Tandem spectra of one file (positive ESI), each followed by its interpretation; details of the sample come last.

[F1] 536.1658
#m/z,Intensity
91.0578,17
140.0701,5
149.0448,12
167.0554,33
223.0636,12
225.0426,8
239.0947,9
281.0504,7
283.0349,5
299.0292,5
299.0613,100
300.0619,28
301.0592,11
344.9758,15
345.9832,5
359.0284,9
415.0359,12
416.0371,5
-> Reads as siloxane background ion. Elutes at 2.7 min.

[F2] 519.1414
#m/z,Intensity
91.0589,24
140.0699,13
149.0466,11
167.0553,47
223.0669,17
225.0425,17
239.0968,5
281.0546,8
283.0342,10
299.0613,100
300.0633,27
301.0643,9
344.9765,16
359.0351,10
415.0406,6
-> Reads as siloxane background ion. Elutes at 2.7 min.

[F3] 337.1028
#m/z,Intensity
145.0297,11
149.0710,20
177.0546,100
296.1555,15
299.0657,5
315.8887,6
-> Tentative formulas, best first: C15H17N2O7+ (score 0.59, explains 54%). The first would be C15H16N2O7 as [M+H]+. If C15H17N2O7+: main product ions: 177.0546 C10H9O3+, 149.0710 C8H9N2O+, 145.0297 C9H5O2+. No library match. Elutes at 2.8 min.

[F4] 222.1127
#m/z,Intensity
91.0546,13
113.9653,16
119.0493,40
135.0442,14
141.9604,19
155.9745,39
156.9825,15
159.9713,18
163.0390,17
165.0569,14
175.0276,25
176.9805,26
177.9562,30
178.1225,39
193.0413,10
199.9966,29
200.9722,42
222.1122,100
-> Ion formula C12H16NO3+; adduct and structure open. Some main peaks are unassigned, so the spectrum may be mixed. Elutes at 2.8 min.

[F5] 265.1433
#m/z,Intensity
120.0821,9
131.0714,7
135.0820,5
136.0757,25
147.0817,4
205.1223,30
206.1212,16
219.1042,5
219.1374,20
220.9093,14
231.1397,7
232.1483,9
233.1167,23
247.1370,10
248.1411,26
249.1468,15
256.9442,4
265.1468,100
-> Neutral losses: CH4O to 233.1167, CH2O2 to 219.1374, C2H4O2 to 205.1223. Fragments with one fitting formula: 131.0714 C6H11O3+. No formula scored well. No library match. Elutes at 2.8 min.

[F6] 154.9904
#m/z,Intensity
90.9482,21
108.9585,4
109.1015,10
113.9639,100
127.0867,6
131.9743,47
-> Reads as iron adduct ion (FeC4H7N2O+). Elutes at 2.8 min.

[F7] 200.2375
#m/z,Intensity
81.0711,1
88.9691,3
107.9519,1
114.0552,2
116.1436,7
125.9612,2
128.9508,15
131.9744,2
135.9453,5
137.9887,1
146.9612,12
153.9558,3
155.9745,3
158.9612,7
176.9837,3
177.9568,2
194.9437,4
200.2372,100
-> Reads as inorganic or metal-containing ion. Elutes at 2.8 min.

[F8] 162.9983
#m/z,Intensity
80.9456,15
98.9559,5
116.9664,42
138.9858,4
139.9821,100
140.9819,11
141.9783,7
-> Reads as inorganic or metal-containing ion. Elutes at 2.8 min.

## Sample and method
Organism listed for the study: Homo sapiens
Instrument: Q Exactive
Preparation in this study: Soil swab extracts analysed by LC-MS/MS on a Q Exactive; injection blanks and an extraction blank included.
Sample metadata: material: soil beneath corpse left hip; setting: pine forest; treatment: corpse decomposition; time: 6 days since placement; health: post rupture
Title: Soil from Forensics Body Decomposition Project
Keywords: Corpse, Swab, Decomposition
